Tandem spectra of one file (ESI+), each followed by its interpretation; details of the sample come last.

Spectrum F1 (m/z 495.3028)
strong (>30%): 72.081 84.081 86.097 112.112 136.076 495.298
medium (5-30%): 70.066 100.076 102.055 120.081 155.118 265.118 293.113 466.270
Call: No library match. Formula: undetermined. Small ions: 112.112 C7H14N+, 102.055 C4H8NO2+, 86.097 C5H12N+, 84.081 C5H10N+, 72.081 C4H10N+, 70.066 C4H8N+. RT 124 s.

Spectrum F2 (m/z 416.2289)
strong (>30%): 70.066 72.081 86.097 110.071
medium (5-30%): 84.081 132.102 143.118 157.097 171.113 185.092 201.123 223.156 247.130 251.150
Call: Tentatively CC(C)CC(NC(=O)C(N)Cc1cnc[nH]1)C(=O)NC(Cc1ccccc1)C(=O)O or a related isomer (C21H29N5O4, [M+H]+). RT 124 s.
Assigned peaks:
- 70.066 C4H8N+
- 72.081 C4H10N+
- 84.081 C5H10N+
- 86.097 C5H12N+
- 110.071 C5H8N3+
- 132.102 C6H14NO2+
- 143.118 C7H15N2O+
- 157.097 C7H13N2O2+
- 171.113 C8H15N2O2+
- 185.092 C8H13N2O3+
- 201.123 C9H17N2O3+
- 223.156 C11H19N4O+
- 251.150 C12H19N4O2+

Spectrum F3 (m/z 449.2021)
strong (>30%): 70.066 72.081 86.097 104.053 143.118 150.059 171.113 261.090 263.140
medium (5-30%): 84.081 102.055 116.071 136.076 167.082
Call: C21H29N4O7+; most likely C21H28N4O7 as [M+H]+. No structure assigned. This scan alone may not settle the call. RT 125 s.
Assigned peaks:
- 70.066 C4H8N+
- 72.081 C4H10N+
- 84.081 C5H10N+
- 86.097 C5H12N+
- 102.055 C4H8NO2+
- 116.071 C5H10NO2+
- 136.076 C8H10NO+
- 143.118 C7H15N2O+
- 167.082 C8H11N2O2+
- 171.113 C8H15N2O2+
- 261.090 C18H13O2+
- 263.140 C14H19N2O3+

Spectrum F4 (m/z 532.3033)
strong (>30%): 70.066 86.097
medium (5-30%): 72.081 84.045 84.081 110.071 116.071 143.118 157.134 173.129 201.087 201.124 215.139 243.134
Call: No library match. Formula: undetermined. Small ions: 157.134 C8H17N2O+, 116.071 C5H10NO2+, 86.097 C5H12N+, 84.081 C5H10N+, 84.045 C4H6NO+, 72.081 C4H10N+, 70.066 C4H8N+. RT 131 s.

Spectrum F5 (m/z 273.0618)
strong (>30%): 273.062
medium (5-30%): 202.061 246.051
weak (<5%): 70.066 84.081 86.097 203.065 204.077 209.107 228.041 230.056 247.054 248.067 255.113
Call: C12H9N4O4+; most likely C12H8N4O4 as [M+H]+. No structure assigned. Class: Pteridines and derivatives. RT 123 s.
Assigned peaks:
- 202.061 C10H8N3O2+ (loss of C2HNO2)
- 228.041 C11H6N3O3+ (loss of CH3NO)
- 230.056 C11H8N3O3+ (loss of HNCO)
- 246.051 C11H8N3O4+ (loss of HCN)
- 273.062 precursor
Chance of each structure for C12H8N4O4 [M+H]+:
- 5-methyl-[1,3]benzodioxolo[5,6-g]pteridine-7,9-dione, Cn1c2nc(=O)[nH]c(=O)c-2nc2cc3c(cc21)OCO3: 0.10
- 7-methyl-2,4-dioxo-1H-benzo[g]pteridine-8-carboxylic acid, Cc1cc2nc3c(=O)[nH]c(=O)[nH]c3nc2cc1C(=O)O: 0.08
- 8-methyl-2,4-dioxo-1H-benzo[g]pteridine-7-carboxylic acid, Cc1cc2nc3[nH]c(=O)[nH]c(=O)c3nc2cc1C(=O)O: 0.07
- none of these: 0.75

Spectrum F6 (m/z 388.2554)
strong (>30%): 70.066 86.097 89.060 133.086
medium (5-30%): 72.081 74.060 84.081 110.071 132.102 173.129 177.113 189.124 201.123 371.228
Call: Best ion formula, uncertain: C16H38NO9+. This scan alone may not settle the call. RT 124 s.
Assigned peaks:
- 89.060 C4H9O2+
- 133.086 C6H13O3+
- 177.113 C8H17O4+
- 371.228 C16H35O9+ (loss of NH3)

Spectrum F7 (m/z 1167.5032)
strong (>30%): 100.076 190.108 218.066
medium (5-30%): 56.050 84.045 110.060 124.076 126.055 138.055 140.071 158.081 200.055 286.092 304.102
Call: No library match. Formula: undetermined. Small ions: 84.045 C4H6NO+, 56.050 C3H6N+. RT 125 s.

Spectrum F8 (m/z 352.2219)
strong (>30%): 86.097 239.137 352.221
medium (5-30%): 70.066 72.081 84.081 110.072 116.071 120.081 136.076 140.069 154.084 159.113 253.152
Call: C16H31N3NaO4+; most likely C16H31N3O4 as [M+Na]+. No structure assigned. This scan alone may not settle the call. RT 129 s.
Assigned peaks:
- 70.066 C4H8N+
- 72.081 C4H10N+
- 84.081 C5H10N+
- 86.097 C5H12N+
- 110.072 C5H8N3+
- 116.071 C5H10NO2+
- 136.076 C8H10NO+
- 140.069 C5H11NNaO2+
- 154.084 C6H13NNaO2+
- 159.113 C7H15N2O2+
- 239.137 C10H20N2NaO3+
- 253.152 C11H22N2NaO3+ (loss of C5H9NO)
- 352.221 precursor

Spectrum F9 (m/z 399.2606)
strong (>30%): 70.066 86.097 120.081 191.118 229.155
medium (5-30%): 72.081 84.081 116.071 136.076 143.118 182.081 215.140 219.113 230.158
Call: Tentatively CCC(C)C(NC(=O)C1CCCN1C(=O)C(NC(=O)C(C)N)C(C)C)C(=O)O or a related isomer (C19H34N4O5, [M+H]+). Class: Polypeptides. RT 129 s.
Assigned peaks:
- 70.066 C4H8N+
- 72.081 C4H10N+
- 84.081 C5H10N+
- 86.097 C5H12N+
- 116.071 C5H10NO2+
- 136.076 C8H10NO+
- 143.118 C7H15N2O+
- 182.081 C9H12NO3+
- 191.118 C11H15N2O+
- 215.140 C10H19N2O3+
- 219.113 C12H15N2O2+
- 229.155 C11H21N2O3+
Chance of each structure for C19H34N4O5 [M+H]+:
- CCC(C)C(NC(=O)C1CCCN1C(=O)C(NC(=O)C(C)N)C(C)C)C(=O)O: 0.12
- CCC(C)C(NC(=O)C1CCCN1C(=O)C(C)NC(=O)C(N)C(C)C)C(=O)O (in silico): 0.04
- none of these: 0.84

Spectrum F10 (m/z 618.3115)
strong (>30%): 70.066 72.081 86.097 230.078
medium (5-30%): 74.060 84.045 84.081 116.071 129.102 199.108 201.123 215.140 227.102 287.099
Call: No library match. Formula: undetermined. Small ions: 116.071 C5H10NO2+, 86.097 C5H12N+, 84.081 C5H10N+, 84.045 C4H6NO+, 74.060 C3H8NO+, 72.081 C4H10N+, 70.066 C4H8N+. RT 130 s.

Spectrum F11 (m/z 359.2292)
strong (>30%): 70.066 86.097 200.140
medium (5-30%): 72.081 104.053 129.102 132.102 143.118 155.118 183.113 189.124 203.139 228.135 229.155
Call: Tentatively Asn-Leu-Ile, CCC(C)C(NC(=O)C(CC(C)C)NC(=O)C(N)CC(N)=O)C(=O)O or a related isomer (C16H30N4O5, [M+H]+). Class: Polypeptides. RT 126 s.
Assigned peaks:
- 70.066 C4H8N+
- 72.081 C4H10N+
- 86.097 C5H12N+
- 129.102 C6H13N2O+
- 132.102 C6H14NO2+
- 143.118 C7H15N2O+
- 155.118 C8H15N2O+
- 183.113 C9H15N2O2+
- 189.124 C8H17N2O3+
- 200.140 C9H18N3O2+
- 203.139 C9H19N2O3+
- 228.135 C10H18N3O3+
- 229.155 C11H21N2O3+
Chance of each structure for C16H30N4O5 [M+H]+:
- Asn-Ile-Ile, CCC(C)C(NC(=O)C(NC(=O)C(N)CC(N)=O)C(C)CC)C(=O)O: 0.10
- Asn-Ile-Leu, CCC(C)C(NC(=O)C(N)CC(N)=O)C(=O)NC(CC(C)C)C(=O)O: 0.04
- Asn-Leu-Ile, CCC(C)C(NC(=O)C(CC(C)C)NC(=O)C(N)CC(N)=O)C(=O)O: 0.04
- none of these: 0.82

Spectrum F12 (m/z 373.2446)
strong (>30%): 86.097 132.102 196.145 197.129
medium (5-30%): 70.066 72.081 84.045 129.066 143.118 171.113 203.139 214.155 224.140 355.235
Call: Tentatively Gln-Leu-Ile, CCC(C)C(NC(=O)C(CC(C)C)NC(=O)C(N)CCC(N)=O)C(=O)O or a related isomer (C17H32N4O5, [M+H]+). RT 124 s.
Assigned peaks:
- 70.066 C4H8N+
- 72.081 C4H10N+
- 84.045 C4H6NO+
- 86.097 C5H12N+
- 129.066 C5H9N2O2+
- 132.102 C6H14NO2+
- 143.118 C7H15N2O+
- 171.113 C8H15N2O2+
- 196.145 C10H18N3O+
- 197.129 C10H17N2O2+
- 203.139 C9H19N2O3+
- 214.155 C10H20N3O2+
- 224.140 C11H18N3O2+
- 355.235 C17H31N4O4+ (loss of H2O)
Chance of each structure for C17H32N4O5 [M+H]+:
- Gln-Ile-Leu, CCC(C)C(NC(=O)C(N)CCC(N)=O)C(=O)NC(CC(C)C)C(=O)O: 0.08
- Gln-Leu-Ile, CCC(C)C(NC(=O)C(CC(C)C)NC(=O)C(N)CCC(N)=O)C(=O)O: 0.05
- Gln-Leu-Leu, CC(C)CC(NC(=O)C(CC(C)C)NC(=O)C(N)CCC(N)=O)C(=O)O: 0.05
- none of these: 0.82

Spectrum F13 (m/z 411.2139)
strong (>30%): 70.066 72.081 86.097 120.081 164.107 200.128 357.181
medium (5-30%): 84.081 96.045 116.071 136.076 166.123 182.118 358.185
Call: Best ion formula, uncertain: C20H31N2O7+. This scan alone may not settle the call. RT 130 s.
Assigned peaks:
- 70.066 C4H8N+
- 72.081 C4H10N+
- 84.081 C5H10N+
- 86.097 C5H12N+
- 96.045 C5H6NO+
- 116.071 C5H10NO2+
- 136.076 C8H10NO+
- 164.107 C10H14NO+
- 166.123 C10H16NO+
- 182.118 C10H16NO2+
- 200.128 C10H18NO3+
- 357.181 C20H25N2O4+ (loss of 3 H2O)

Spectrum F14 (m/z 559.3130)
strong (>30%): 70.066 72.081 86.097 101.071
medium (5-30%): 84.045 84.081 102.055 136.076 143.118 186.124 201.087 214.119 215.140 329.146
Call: C24H43N6O9+; most likely C24H42N6O9 as [M+H]+. No structure assigned. RT 123 s.
Assigned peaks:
- 70.066 C4H8N+
- 72.081 C4H10N+
- 84.045 C4H6NO+
- 84.081 C5H10N+
- 86.097 C5H12N+
- 101.071 C4H9N2O+
- 102.055 C4H8NO2+
- 136.076 C8H10NO+
- 143.118 C7H15N2O+
- 186.124 C8H16N3O2+
- 201.087 C8H13N2O4+
- 214.119 C9H16N3O3+
- 215.140 C10H19N2O3+
- 329.146 C13H21N4O6+

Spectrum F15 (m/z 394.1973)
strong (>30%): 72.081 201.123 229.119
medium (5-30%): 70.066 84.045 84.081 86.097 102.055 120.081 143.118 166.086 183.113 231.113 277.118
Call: Tentatively Val-Glu-Phe, CC(C)C(N)C(=O)NC(CCC(=O)O)C(=O)NC(Cc1ccccc1)C(=O)O or a related isomer (C19H27N3O6, [M+H]+). Class: Carboxylic acids and derivatives. RT 130 s.
Assigned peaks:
- 70.066 C4H8N+
- 72.081 C4H10N+
- 84.045 C4H6NO+
- 84.081 C5H10N+
- 86.097 C5H12N+
- 102.055 C4H8NO2+
- 143.118 C7H15N2O+
- 166.086 C9H12NO2+
- 183.113 C9H15N2O2+
- 201.123 C9H17N2O3+
- 229.119 C10H17N2O4+
- 231.113 C13H15N2O2+
- 277.118 C14H17N2O4+
Chance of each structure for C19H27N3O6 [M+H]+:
- Val-Glu-Phe, CC(C)C(N)C(=O)NC(CCC(=O)O)C(=O)NC(Cc1ccccc1)C(=O)O: 0.70
- none of these: 0.30

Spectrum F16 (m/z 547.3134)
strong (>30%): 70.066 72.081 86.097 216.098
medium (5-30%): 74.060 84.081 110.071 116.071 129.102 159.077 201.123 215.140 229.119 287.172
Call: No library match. Formula: undetermined. Small ions: 159.077 C6H11N2O3+, 116.071 C5H10NO2+, 86.097 C5H12N+, 84.081 C5H10N+, 74.060 C3H8NO+, 72.081 C4H10N+, 70.066 C4H8N+. RT 130 s.

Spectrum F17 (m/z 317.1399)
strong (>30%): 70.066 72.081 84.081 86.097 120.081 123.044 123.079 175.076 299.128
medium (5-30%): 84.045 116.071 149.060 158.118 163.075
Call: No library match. Formula: undetermined. Small ions: 116.071 C5H10NO2+, 86.097 C5H12N+, 84.081 C5H10N+, 84.045 C4H6NO+, 72.081 C4H10N+, 70.066 C4H8N+. RT 128 s.

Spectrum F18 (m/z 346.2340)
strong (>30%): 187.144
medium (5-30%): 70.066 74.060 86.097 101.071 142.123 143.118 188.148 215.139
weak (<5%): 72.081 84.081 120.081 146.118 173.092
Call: Tentatively Thr-Leu-Ile, CCC(C)C(NC(=O)C(CC(C)C)NC(=O)C(N)C(C)O)C(=O)O or a related isomer (C16H31N3O5, [M+H]+). Class: Polypeptides. RT 127 s.
Assigned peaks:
- 70.066 C4H8N+
- 72.081 C4H10N+
- 74.060 C3H8NO+
- 86.097 C5H12N+
- 101.071 C4H9N2O+
- 142.123 C8H16NO+
- 143.118 C7H15N2O+
- 146.118 C7H16NO2+
- 173.092 C7H13N2O3+
- 187.144 C9H19N2O2+
- 215.139 C10H19N2O3+
Chance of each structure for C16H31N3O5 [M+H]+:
- Thr-Ile-Ile, CCC(C)C(NC(=O)C(NC(=O)C(N)C(C)O)C(C)CC)C(=O)O: 0.13
- Thr-Ile-Leu, CCC(C)C(NC(=O)C(N)C(C)O)C(=O)NC(CC(C)C)C(=O)O: 0.07
- Thr-Leu-Ile, CCC(C)C(NC(=O)C(CC(C)C)NC(=O)C(N)C(C)O)C(=O)O: 0.05
- none of these: 0.75

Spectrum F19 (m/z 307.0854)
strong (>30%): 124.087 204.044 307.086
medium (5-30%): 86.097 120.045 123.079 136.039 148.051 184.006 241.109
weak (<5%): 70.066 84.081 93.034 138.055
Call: Likely Cc1cc(C)nc(NS(=O)(=O)c2ccc(NC=O)cc2)n1 (C13H14N4O3S, [M+H]+). Class: Benzene and substituted derivatives. RT 123 s.
Assigned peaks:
- 70.066 C4H8N+
- 84.081 C5H10N+
- 93.034 C6H5O+
- 120.045 C7H6NO+ (piece *c1ccc(NC=O)cc1)
- 123.079 C6H9N3+•
- 124.087 C6H10N3+ (piece *Nc1nc(C)cc(C)n1)
- 136.039 C7H6NO2+
- 138.055 C7H8NO2+
- 148.051 C7H6N3O+
- 184.006 C7H6NO3S+ (piece *S(=O)(=O)c1ccc(NC=O)cc1)
- 204.044 C6H10N3O3S+
- 241.109 C13H13N4O+ (loss of H2O2S)
- 307.086 precursor
Chance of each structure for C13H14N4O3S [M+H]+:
- Cc1cc(C)nc(NS(=O)(=O)c2ccc(NC=O)cc2)n1: 0.72
- none of these: 0.28

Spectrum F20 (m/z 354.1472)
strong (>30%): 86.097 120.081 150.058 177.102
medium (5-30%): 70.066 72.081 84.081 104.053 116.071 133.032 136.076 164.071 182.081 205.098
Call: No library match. Tentative formulas, best first: C16H24N3O4S+ (93% of fragment height). Small ions: 116.071 C5H10NO2+, 86.097 C5H12N+, 84.081 C5H10N+, 72.081 C4H10N+, 70.066 C4H8N+. RT 130 s.

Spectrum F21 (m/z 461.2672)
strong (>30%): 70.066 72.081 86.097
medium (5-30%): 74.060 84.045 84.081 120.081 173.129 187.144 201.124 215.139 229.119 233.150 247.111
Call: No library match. Tentative formulas, best first: C22H41N2O6S+ (100% of fragment height). Small ions: 86.097 C5H12N+, 84.081 C5H10N+, 84.045 C4H6NO+, 74.060 C3H8NO+, 72.081 C4H10N+, 70.066 C4H8N+. RT 129 s.

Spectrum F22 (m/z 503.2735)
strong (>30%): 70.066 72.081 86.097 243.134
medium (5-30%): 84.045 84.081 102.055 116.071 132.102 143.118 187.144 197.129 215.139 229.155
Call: Best ion formula, uncertain: C22H39N4O9+. RT 127 s.
Assigned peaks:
- 70.066 C4H8N+
- 72.081 C4H10N+
- 84.045 C4H6NO+
- 84.081 C5H10N+
- 86.097 C5H12N+
- 102.055 C4H8NO2+
- 116.071 C5H10NO2+
- 132.102 C6H14NO2+
- 143.118 C7H15N2O+
- 187.144 C9H19N2O2+
- 197.129 C10H17N2O2+
- 215.139 C10H19N2O3+
- 229.155 C11H21N2O3+
- 243.134 C11H19N2O4+
Chance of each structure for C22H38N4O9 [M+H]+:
- CC(C)CC(N)C(=O)NC(CCC(=O)O)C(=O)NC(CCC(=O)O)C(=O)NC(CC(C)C)C(=O)O: 0.07
- CCC(C)C(NC(=O)C(CCC(=O)O)NC(=O)C(CCC(=O)O)NC(=O)C(N)CC(C)C)C(=O)O (in silico): 0.03
- none of these: 0.90

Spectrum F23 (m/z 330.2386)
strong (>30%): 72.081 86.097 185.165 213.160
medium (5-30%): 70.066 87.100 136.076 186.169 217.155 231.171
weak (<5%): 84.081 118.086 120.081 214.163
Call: C16H32N3O4+; most likely C16H31N3O4 as [M+H]+. No structure assigned. Class: Polypeptides. RT 123 s.
Assigned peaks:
- 70.066 C4H8N+
- 72.081 C4H10N+
- 84.081 C5H10N+
- 86.097 C5H12N+
- 136.076 C8H10NO+
- 185.165 C10H21N2O+
- 213.160 C11H21N2O2+
- 217.155 C10H21N2O3+
- 231.171 C11H23N2O3+ (loss of C5H9NO)
Chance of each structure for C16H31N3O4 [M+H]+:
- Leu-Val-Val, CC(C)CC(N)C(=O)NC(C(=O)NC(C(=O)O)C(C)C)C(C)C: 0.11
- Ile-Val-Val, CCC(C)C(N)C(=O)NC(C(=O)NC(C(=O)O)C(C)C)C(C)C: 0.05
- Val-Ile-Val, CCC(C)C(NC(=O)C(N)C(C)C)C(=O)NC(C(=O)O)C(C)C: 0.05
- Val-Leu-Val, CC(C)CC(NC(=O)C(N)C(C)C)C(=O)NC(C(=O)O)C(C)C: 0.03
- none of these: 0.76

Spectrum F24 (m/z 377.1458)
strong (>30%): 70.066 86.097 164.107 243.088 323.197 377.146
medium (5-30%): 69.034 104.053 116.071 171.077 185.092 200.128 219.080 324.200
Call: Likely Riboflavin, Cc1cc2nc3c(=O)[nH]c(=O)nc-3n(CC(O)C(O)C(O)CO)c2cc1C (C17H20N4O6, [M+H]+). Class: Pteridines and derivatives. RT 126 s.
Assigned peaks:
- 69.034 C4H5O+
- 70.066 C4H8N+
- 86.097 C5H12N+
- 116.071 C5H10NO2+
- 164.107 C10H14NO+
- 171.077 C7H11N2O3+
- 185.092 C8H13N2O3+
- 377.146 precursor
Chance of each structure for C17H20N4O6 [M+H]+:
- Riboflavin, Cc1cc2nc3c(=O)[nH]c(=O)nc-3n(CC(O)C(O)C(O)CO)c2cc1C: 0.79
- Cc1cc2nc3[nH]c(=O)n(CC(O)C(O)C(O)CO)c(=O)c3nc2cc1C: 0.04
- none of these: 0.17

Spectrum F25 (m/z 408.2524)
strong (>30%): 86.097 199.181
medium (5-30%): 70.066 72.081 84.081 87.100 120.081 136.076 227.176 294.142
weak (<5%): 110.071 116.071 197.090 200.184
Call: Tentatively Leu-Ile-Tyr, CCC(C)C(NC(=O)C(N)CC(C)C)C(=O)NC(Cc1ccc(O)cc1)C(=O)O or a related isomer (C21H33N3O5, [M+H]+). RT 131 s.
Assigned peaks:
- 70.066 C4H8N+
- 72.081 C4H10N+
- 84.081 C5H10N+
- 86.097 C5H12N+
- 116.071 C5H10NO2+
- 136.076 C8H10NO+
- 199.181 C11H23N2O+
- 227.176 C12H23N2O2+
Chance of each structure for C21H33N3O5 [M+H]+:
- Leu-Ile-Tyr, CCC(C)C(NC(=O)C(N)CC(C)C)C(=O)NC(Cc1ccc(O)cc1)C(=O)O: 0.05
- Leu-Leu-Tyr, CC(C)CC(N)C(=O)NC(CC(C)C)C(=O)NC(Cc1ccc(O)cc1)C(=O)O: 0.05
- Ile-Ile-Tyr, CCC(C)C(N)C(=O)NC(C(=O)NC(Cc1ccc(O)cc1)C(=O)O)C(C)CC: 0.03
- Ile-Leu-Tyr, CCC(C)C(N)C(=O)NC(CC(C)C)C(=O)NC(Cc1ccc(O)cc1)C(=O)O: 0.03
- none of these: 0.84

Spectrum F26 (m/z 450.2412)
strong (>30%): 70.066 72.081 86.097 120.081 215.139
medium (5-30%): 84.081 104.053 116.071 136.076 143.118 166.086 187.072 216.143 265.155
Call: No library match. Tentative formulas, best first: C23H36N3O4S+ (100% of fragment height). Small ions: 116.071 C5H10NO2+, 86.097 C5H12N+, 84.081 C5H10N+, 72.081 C4H10N+, 70.066 C4H8N+. RT 129 s.

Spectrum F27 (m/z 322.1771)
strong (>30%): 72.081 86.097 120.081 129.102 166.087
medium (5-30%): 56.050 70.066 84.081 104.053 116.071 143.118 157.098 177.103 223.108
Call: Tentatively Val-Gly-Phe, CC(C)C(N)C(=O)NCC(=O)NC(Cc1ccccc1)C(=O)O or a related isomer (C16H23N3O4, [M+H]+). Class: Polypeptides. RT 126 s.
Assigned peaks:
- 56.050 C3H6N+
- 70.066 C4H8N+
- 72.081 C4H10N+
- 84.081 C5H10N+
- 86.097 C5H12N+
- 116.071 C5H10NO2+
- 129.102 C6H13N2O+
- 143.118 C7H15N2O+
- 157.098 C7H13N2O2+
- 166.087 C9H12NO2+
- 177.103 C10H13N2O+
- 223.108 C11H15N2O3+ (loss of C5H9NO)
Chance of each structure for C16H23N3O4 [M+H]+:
- Val-Gly-Phe, CC(C)C(N)C(=O)NCC(=O)NC(Cc1ccccc1)C(=O)O: 0.64
- none of these: 0.36

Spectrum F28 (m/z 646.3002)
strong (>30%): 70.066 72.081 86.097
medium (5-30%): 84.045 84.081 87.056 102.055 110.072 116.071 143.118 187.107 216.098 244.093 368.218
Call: C26H44N7O12+; most likely C26H43N7O12 as [M+H]+. No structure assigned. This scan alone may not settle the call. RT 125 s.
Assigned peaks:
- 70.066 C4H8N+
- 72.081 C4H10N+
- 84.045 C4H6NO+
- 84.081 C5H10N+
- 86.097 C5H12N+
- 87.056 C3H7N2O+
- 102.055 C4H8NO2+
- 110.072 C5H8N3+
- 116.071 C5H10NO2+
- 143.118 C7H15N2O+
- 187.107 C8H15N2O3+
- 244.093 C9H14N3O5+
- 368.218 C18H30N3O5+

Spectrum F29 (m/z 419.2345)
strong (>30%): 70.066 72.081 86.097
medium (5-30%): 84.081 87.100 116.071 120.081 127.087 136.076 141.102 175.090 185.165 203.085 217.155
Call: Best ion formula, uncertain: C18H35N4O5S+. This scan alone may not settle the call. RT 128 s.
Assigned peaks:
- 70.066 C4H8N+
- 72.081 C4H10N+
- 84.081 C5H10N+
- 86.097 C5H12N+
- 116.071 C5H10NO2+
- 127.087 C6H11N2O+
- 136.076 C8H10NO+
- 141.102 C7H13N2O+
- 175.090 C7H15N2OS+
- 185.165 C10H21N2O+
- 217.155 C10H21N2O3+

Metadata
Organism or sample type: Mus musculus
Acquired on: Q Exactive
Sample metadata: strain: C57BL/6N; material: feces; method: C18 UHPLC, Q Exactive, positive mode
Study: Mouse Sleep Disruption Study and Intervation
